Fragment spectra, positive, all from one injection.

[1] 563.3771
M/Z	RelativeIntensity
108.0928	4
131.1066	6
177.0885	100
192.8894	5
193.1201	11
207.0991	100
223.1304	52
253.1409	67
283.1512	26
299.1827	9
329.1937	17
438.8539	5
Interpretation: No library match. Candidate ion formulas, none certain: C27H56NaO10+ 0.52. Top candidate: [M+Na]+ of C27H56O10. Assuming C27H56NaO10+: main product ions: 329.1937 C15H30NaO6+, 299.1827 C14H28NaO5+, 131.1066 C7H15O2+. It comes off at 5.7 min.

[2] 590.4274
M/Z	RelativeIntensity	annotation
57.0707	16	C4H9+
71.0863	33	C5H11+
85.1018	21	C6H13+
87.0445	13	C4H7O2+
89.0604	100
121.0653	14	C8H9O+
133.0861	89
165.0914	19	C10H13O2+
177.1126	23
209.1164	12	C12H17O3+
247.2063	24	C17H27O+
291.2315	49	C19H31O2+
335.2572	10
573.3987	15	C31H57O9+
Interpretation: [M+NH4]+ of C31H56O9; a weak lead is CCCCCCCCCc1ccc(OCCOCCOCCOCCOCCOCCOCCOCCO)cc1 or something close to it. Confidence 0.53. It comes off at 6.7 min.
Possible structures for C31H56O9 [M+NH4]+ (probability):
CCCCCCCCCc1ccc(OCCOCCOCCOCCOCCOCCOCCOCCO)cc1: 42%
CCCCCCC(C)(C)c1ccc(OCCOCCOCCOCCOCCOCCOCCOCCO)cc1: 7%
CCC(C)CCC(CC)c1ccc(OCCOCCOCCOCCOCCOCCOCCOCCO)cc1: 3%
not listed: 48%

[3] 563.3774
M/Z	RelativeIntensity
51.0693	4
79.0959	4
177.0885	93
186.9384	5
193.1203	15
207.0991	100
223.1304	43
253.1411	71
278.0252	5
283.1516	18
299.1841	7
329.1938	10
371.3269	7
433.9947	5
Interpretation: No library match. Candidate ion formulas, none certain: C27H56NaO10+ 0.42. It comes off at 5.9 min.

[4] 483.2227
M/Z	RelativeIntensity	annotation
85.0291	6	C4H5O2+
95.0861	6	C7H11+
127.0390	6	C6H7O3+
158.9966	5
189.1644	14	C14H21+
217.1588	76	C15H21O+
231.0506	5	C9H11O7+
235.1694	98	C15H23O2+
380.1681	6
441.1093	11
442.1141	53
459.1218	18
460.1242	100
483.2231	15	C24H35O10+ (precursor)
Interpretation: The ion is C24H35O10+. This scan alone may not settle the call. Confidence 0.95. It comes off at 5.7 min.

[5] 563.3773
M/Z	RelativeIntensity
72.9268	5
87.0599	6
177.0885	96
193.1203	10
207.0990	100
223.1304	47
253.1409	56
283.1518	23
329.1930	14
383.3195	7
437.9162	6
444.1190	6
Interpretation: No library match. Candidate ion formulas, none certain: C27H56NaO10+ 0.53. Top candidate: [M+Na]+ of C27H56O10. It comes off at 6.0 min.

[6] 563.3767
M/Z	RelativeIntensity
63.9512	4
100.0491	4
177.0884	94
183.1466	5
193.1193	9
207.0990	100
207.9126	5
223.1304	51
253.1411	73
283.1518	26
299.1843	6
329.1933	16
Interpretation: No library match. Candidate ion formulas, none certain: C27H56NaO10+ 0.62. Top candidate: [M+Na]+ of C27H56O10. It comes off at 5.8 min.

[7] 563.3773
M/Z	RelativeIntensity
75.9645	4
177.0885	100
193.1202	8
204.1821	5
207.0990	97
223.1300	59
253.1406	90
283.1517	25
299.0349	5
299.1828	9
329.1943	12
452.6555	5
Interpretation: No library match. Candidate ion formulas, none certain: C27H56NaO10+ 0.59. Top candidate: [M+Na]+ of C27H56O10. Assuming C27H56NaO10+: peaks explained: 329.1943 C15H30NaO6+, 299.1828 C14H28NaO5+. It comes off at 5.8 min.

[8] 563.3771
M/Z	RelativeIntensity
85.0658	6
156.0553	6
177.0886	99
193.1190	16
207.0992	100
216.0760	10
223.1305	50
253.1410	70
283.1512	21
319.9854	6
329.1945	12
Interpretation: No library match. Candidate ion formulas, none certain: C27H56NaO10+ 0.41. Small ions: 156.0553 C9H6N3+. It comes off at 5.9 min.

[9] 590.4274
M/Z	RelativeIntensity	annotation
57.0708	8	C4H9+
71.0862	26	C5H11+
85.1016	25	C6H13+
87.0446	13	C4H7O2+
89.0603	100
121.0650	15	C8H9O+
133.0861	98
165.0912	14	C10H13O2+
177.1121	28
247.2068	28	C17H27O+
291.2315	59	C19H31O2+
334.6823	9
447.2581	14	C22H39O9+
573.4006	22	C31H57O9+
Interpretation: [M+NH4]+ of C31H56O9; a weak lead is CCCCCCCCCc1ccc(OCCOCCOCCOCCOCCOCCOCCOCCO)cc1 or something close to it. Confidence 0.53. It comes off at 6.8 min.
Possible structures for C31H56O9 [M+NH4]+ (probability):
CCCCCCCCCc1ccc(OCCOCCOCCOCCOCCOCCOCCOCCO)cc1: 42%
CCCCCCC(C)(C)c1ccc(OCCOCCOCCOCCOCCOCCOCCOCCO)cc1: 7%
CCC(C)CCC(CC)c1ccc(OCCOCCOCCOCCOCCOCCOCCOCCO)cc1: 3%
not listed: 48%

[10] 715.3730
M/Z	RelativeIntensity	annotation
121.1016	9	C9H13+
163.1483	7	C12H19+
164.0406	7
187.1486	9	C14H19+
191.1796	100	C14H23+
201.1638	40	C15H21+
203.1795	26	C15H23+
205.1962	9	C15H25+
217.1948	10	C16H25+
219.1751	11	C15H23O+
292.9966	8	C9H9O9S+
409.3477	27	C29H45O+
437.3427	12	C30H45O2+
455.3528	49	C30H47O3+
Interpretation: [M+H]+ of C36H58O12S; a weak lead is CC1(C)CCC2(C(=O)OC3OC(CO)C(O)C(O)C3O)CCC3(CO)C(=CCC4C5(C)CCC(OS(=O)(=O)O)C(C)(C)C5CCC43C)C2C1 or something close to it. Class: Prenol lipids. Confidence 0.52. It comes off at 5.8 min.

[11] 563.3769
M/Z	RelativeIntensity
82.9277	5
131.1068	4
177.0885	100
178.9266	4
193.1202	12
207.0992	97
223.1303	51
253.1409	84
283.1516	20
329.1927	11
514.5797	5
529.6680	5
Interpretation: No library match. Candidate ion formulas, none certain: C27H56NaO10+ 0.53. Top candidate: [M+Na]+ of C27H56O10. Assuming C27H56NaO10+: assigned ions: 329.1927 C15H30NaO6+, 131.1068 C7H15O2+. It comes off at 5.7 min.

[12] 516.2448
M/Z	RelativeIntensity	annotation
233.1537	100	C15H21O2+
251.1650	12	C15H23O3+
282.9597	4
283.9598	3
300.9704	12
301.9726	8
318.9795	16
319.9816	11
369.0341	3
370.0344	5
387.0417	8
388.0452	15
410.0623	3
411.0627	7
Interpretation: Ion formula probably C24H38NO11+. Confidence 0.79. It comes off at 6.3 min.

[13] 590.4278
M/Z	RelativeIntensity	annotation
71.0863	27	C5H11+
82.9369	10
85.1018	23	C6H13+
87.0445	12	C4H7O2+
89.0603	100
121.0651	11	C8H9O+
133.0860	88
165.0912	23	C10H13O2+
177.1126	28
209.1180	9	C12H17O3+
247.2061	21	C17H27O+
291.2313	48	C19H31O2+
447.2625	10
573.3969	14
Interpretation: [M+NH4]+ of C31H56O9; a weak lead is CCCCCCCCCc1ccc(OCCOCCOCCOCCOCCOCCOCCOCCO)cc1 or something close to it. Class: Phenol ethers. Confidence 0.53. It comes off at 6.7 min.
Possible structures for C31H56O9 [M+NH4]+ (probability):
CCCCCCCCCc1ccc(OCCOCCOCCOCCOCCOCCOCCOCCO)cc1: 42%
CCCCCCC(C)(C)c1ccc(OCCOCCOCCOCCOCCOCCOCCOCCO)cc1: 7%
CCC(C)CCC(CC)c1ccc(OCCOCCOCCOCCOCCOCCOCCOCCO)cc1: 3%
not listed: 48%

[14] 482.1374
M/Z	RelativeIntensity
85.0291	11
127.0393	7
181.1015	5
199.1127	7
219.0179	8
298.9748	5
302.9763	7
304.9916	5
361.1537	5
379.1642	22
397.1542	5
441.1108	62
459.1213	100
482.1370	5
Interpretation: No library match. No formula scored well. Small ions: 127.0393 C6H7O3+, 85.0291 C4H5O2+. It comes off at 5.8 min.

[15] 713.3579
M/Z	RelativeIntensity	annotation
121.1016	11	C9H13+
175.1484	15	C13H19+
189.1652	11
201.1639	13	C15H21+
203.1787	13	C15H23+
205.1590	100	C14H21O+
219.1749	16	C15H23O+
265.1809	13	C16H25O3+
407.3324	64	C29H43O+
425.3418	60	C29H45O2+
435.3230	10
453.3361	28	C30H45O3+
471.3450	16	C30H47O4+
548.9144	10
Interpretation: Likely formula C36H56O12S ([M+H]+, ion C36H57O12S+). Confidence 0.81. It comes off at 6.0 min.

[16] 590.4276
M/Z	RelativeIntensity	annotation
71.0863	26	C5H11+
85.1017	20	C6H13+
89.0604	99
121.0651	18	C8H9O+
133.0862	100
165.0914	26	C10H13O2+
177.1122	25
209.1158	13
247.2059	37	C17H27O+
291.2321	52	C19H31O2+
334.6659	11
447.2604	15	C22H39O9+
537.0358	9
573.4004	28	C31H57O9+
Interpretation: [M+NH4]+ of C31H56O9; a weak lead is CCCCCCCCCc1ccc(OCCOCCOCCOCCOCCOCCOCCOCCO)cc1 or something close to it. Class: Phenol ethers. Confidence 0.53. It comes off at 6.7 min.
Possible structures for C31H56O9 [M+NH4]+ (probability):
CCCCCCCCCc1ccc(OCCOCCOCCOCCOCCOCCOCCOCCO)cc1: 42%
CCCCCCC(C)(C)c1ccc(OCCOCCOCCOCCOCCOCCOCCOCCO)cc1: 7%
CCC(C)CCC(CC)c1ccc(OCCOCCOCCOCCOCCOCCOCCOCCO)cc1: 3%
not listed: 48%

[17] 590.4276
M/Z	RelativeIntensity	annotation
57.0707	18	C4H9+
71.0863	27	C5H11+
85.1018	23	C6H13+
89.0603	100
121.0648	17	C8H9O+
133.0863	91
165.0914	23	C10H13O2+
177.1125	33
209.1178	10	C12H17O3+
247.2057	19	C17H27O+
291.2318	46	C19H31O2+
334.6766	10
447.2609	14	C22H39O9+
573.3989	17	C31H57O9+
Interpretation: [M+NH4]+ of C31H56O9; a weak lead is CCCCCCCCCc1ccc(OCCOCCOCCOCCOCCOCCOCCOCCO)cc1 or something close to it. Class: Phenol ethers. Confidence 0.53. It comes off at 6.8 min.
Possible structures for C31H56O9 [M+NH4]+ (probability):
CCCCCCCCCc1ccc(OCCOCCOCCOCCOCCOCCOCCOCCO)cc1: 42%
CCCCCCC(C)(C)c1ccc(OCCOCCOCCOCCOCCOCCOCCOCCO)cc1: 7%
CCC(C)CCC(CC)c1ccc(OCCOCCOCCOCCOCCOCCOCCOCCO)cc1: 3%
not listed: 48%

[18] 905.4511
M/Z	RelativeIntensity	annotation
185.0426	4	C6H10NaO5+
323.8797	4
494.4204	4
529.2712	3
544.7539	4
550.6854	5
699.4184	9	C33H63O15+
743.3997	11
746.3452	6
861.4590	12	C44H70NaO15+
905.4522	100	C45H70NaO17+ (precursor)
Interpretation: Ion formula probably C45H70NaO17+. Confidence 0.76. It comes off at 5.7 min.

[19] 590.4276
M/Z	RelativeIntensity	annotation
71.0861	35	C5H11+
85.1018	14	C6H13+
87.0445	11	C4H7O2+
89.0603	99
121.0654	14	C8H9O+
133.0861	100
165.0913	23	C10H13O2+
177.1129	30
191.1074	13	C12H15O2+
247.2063	32	C17H27O+
291.2323	51	C19H31O2+
334.6723	12
447.2607	19	C22H39O9+
573.3993	24	C31H57O9+
Interpretation: [M+NH4]+ of C31H56O9; a weak lead is CCCCCCCCCc1ccc(OCCOCCOCCOCCOCCOCCOCCOCCO)cc1 or something close to it. Class: Phenol ethers. Confidence 0.53. It comes off at 6.7 min.
Possible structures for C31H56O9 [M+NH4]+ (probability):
CCCCCCCCCc1ccc(OCCOCCOCCOCCOCCOCCOCCOCCO)cc1: 42%
CCCCCCC(C)(C)c1ccc(OCCOCCOCCOCCOCCOCCOCCOCCO)cc1: 7%
CCC(C)CCC(CC)c1ccc(OCCOCCOCCOCCOCCOCCOCCOCCO)cc1: 3%
not listed: 48%

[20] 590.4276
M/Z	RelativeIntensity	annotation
57.0706	12	C4H9+
71.0862	30	C5H11+
85.1018	19	C6H13+
87.0447	9	C4H7O2+
89.0603	100
121.0650	11	C8H9O+
133.0861	70
165.0914	18	C10H13O2+
177.1126	26
209.1171	11	C12H17O3+
247.2065	24	C17H27O+
291.2322	50	C19H31O2+
422.7612	8
573.4028	17	C31H57O9+
Interpretation: [M+NH4]+ of C31H56O9; a weak lead is CCCCCCCCCc1ccc(OCCOCCOCCOCCOCCOCCOCCOCCO)cc1 or something close to it. Class: Phenol ethers. Confidence 0.53. It comes off at 6.7 min.
Possible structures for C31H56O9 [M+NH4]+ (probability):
CCCCCCCCCc1ccc(OCCOCCOCCOCCOCCOCCOCCOCCO)cc1: 42%
CCCCCCC(C)(C)c1ccc(OCCOCCOCCOCCOCCOCCOCCOCCO)cc1: 7%
CCC(C)CCC(CC)c1ccc(OCCOCCOCCOCCOCCOCCOCCOCCO)cc1: 3%
not listed: 48%

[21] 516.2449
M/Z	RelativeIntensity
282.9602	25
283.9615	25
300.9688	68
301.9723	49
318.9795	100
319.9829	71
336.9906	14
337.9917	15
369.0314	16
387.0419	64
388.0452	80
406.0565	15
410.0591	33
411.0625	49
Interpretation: Ion formula probably C24H38NO11+. This scan alone may not settle the call. Much of the strong signal is not assigned to this ion. It comes off at 6.2 min.

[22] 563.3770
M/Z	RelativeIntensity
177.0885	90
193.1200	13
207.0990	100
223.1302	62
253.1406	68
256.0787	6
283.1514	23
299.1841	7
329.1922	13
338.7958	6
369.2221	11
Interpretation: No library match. Candidate ion formulas, none certain: C27H56NaO10+ 0.52. Top candidate: [M+Na]+ of C27H56O10. It comes off at 5.9 min.

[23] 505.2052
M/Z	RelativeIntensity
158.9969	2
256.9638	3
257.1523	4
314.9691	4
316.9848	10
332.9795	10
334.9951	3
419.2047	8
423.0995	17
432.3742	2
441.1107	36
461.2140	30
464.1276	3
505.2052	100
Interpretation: Ion formula probably C24H34NaO10+. It comes off at 6.2 min.

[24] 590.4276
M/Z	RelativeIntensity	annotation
57.0708	10	C4H9+
71.0862	39	C5H11+
85.1018	25	C6H13+
87.0447	9	C4H7O2+
89.0603	97
121.0653	24	C8H9O+
133.0862	100
165.0912	18	C10H13O2+
177.1122	41
209.1178	13	C12H17O3+
247.2059	25	C17H27O+
291.2315	59	C19H31O2+
422.8115	10
573.3987	16	C31H57O9+
Interpretation: [M+NH4]+ of C31H56O9; a weak lead is CCCCCCCCCc1ccc(OCCOCCOCCOCCOCCOCCOCCOCCO)cc1 or something close to it. Class: Phenol ethers. Confidence 0.53. It comes off at 6.8 min.
Possible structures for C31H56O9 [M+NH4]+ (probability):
CCCCCCCCCc1ccc(OCCOCCOCCOCCOCCOCCOCCOCCO)cc1: 42%
CCCCCCC(C)(C)c1ccc(OCCOCCOCCOCCOCCOCCOCCOCCO)cc1: 7%
CCC(C)CCC(CC)c1ccc(OCCOCCOCCOCCOCCOCCOCCOCCO)cc1: 3%
not listed: 48%

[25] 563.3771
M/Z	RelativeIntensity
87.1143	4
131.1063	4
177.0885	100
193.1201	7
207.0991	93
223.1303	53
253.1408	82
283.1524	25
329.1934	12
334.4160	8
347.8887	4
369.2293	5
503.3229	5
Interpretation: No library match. Candidate ion formulas, none certain: C27H56NaO10+ 0.55. Top candidate: [M+Na]+ of C27H56O10. It comes off at 5.7 min.

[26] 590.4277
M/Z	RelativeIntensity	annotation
57.0708	14	C4H9+
71.0863	32	C5H11+
85.1019	25	C6H13+
87.0447	15	C4H7O2+
89.0603	100
121.0651	16	C8H9O+
133.0861	98
147.0807	14	C10H11O+
165.0916	23	C10H13O2+
177.1124	26
209.1161	12
221.1395	11
247.2059	37	C17H27O+
291.2323	55	C19H31O2+
Interpretation: [M+NH4]+ of C31H56O9; a weak lead is CCCCCCCCCc1ccc(OCCOCCOCCOCCOCCOCCOCCOCCO)cc1 or something close to it. Class: Phenol ethers. Confidence 0.52. It comes off at 6.7 min.
Possible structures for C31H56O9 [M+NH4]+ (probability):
CCCCCCCCCc1ccc(OCCOCCOCCOCCOCCOCCOCCOCCO)cc1: 30%
CCCCCCC(C)(C)c1ccc(OCCOCCOCCOCCOCCOCCOCCOCCO)cc1: 20%
not listed: 50%

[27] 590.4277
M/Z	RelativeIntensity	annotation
71.0863	33	C5H11+
85.1019	19	C6H13+
89.0603	100
121.0652	16	C8H9O+
133.0862	99
165.0914	26	C10H13O2+
177.1123	30
209.1175	12	C12H17O3+
247.2058	26	C17H27O+
291.2324	58	C19H31O2+
334.6648	12
335.2565	14
447.2610	16	C22H39O9+
573.3993	20	C31H57O9+
Interpretation: [M+NH4]+ of C31H56O9; a weak lead is CCCCCCCCCc1ccc(OCCOCCOCCOCCOCCOCCOCCOCCO)cc1 or something close to it. Class: Phenol ethers. Confidence 0.53. It comes off at 6.8 min.
Possible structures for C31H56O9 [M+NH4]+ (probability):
CCCCCCCCCc1ccc(OCCOCCOCCOCCOCCOCCOCCOCCO)cc1: 42%
CCCCCCC(C)(C)c1ccc(OCCOCCOCCOCCOCCOCCOCCOCCO)cc1: 7%
CCC(C)CCC(CC)c1ccc(OCCOCCOCCOCCOCCOCCOCCOCCO)cc1: 3%
not listed: 48%

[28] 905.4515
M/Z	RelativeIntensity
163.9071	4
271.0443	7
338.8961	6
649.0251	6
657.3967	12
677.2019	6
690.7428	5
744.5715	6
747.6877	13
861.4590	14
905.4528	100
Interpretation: Ion formula probably C45H70NaO17+. It comes off at 5.8 min.

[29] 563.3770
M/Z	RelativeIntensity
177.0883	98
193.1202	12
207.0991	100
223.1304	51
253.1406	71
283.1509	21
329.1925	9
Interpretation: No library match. Candidate ion formulas, none certain: C27H56NaO10+ 0.57. Top candidate: [M+Na]+ of C27H56O10. It comes off at 5.7 min.

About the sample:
Source: Petasites hybridus
Instrument: Orbitrap Fusion
Material: stem
Setting: botanical garden, adult live plants
Dataset: UM Matthaei botanical garden & Herbarium
Tags: Plant peptides
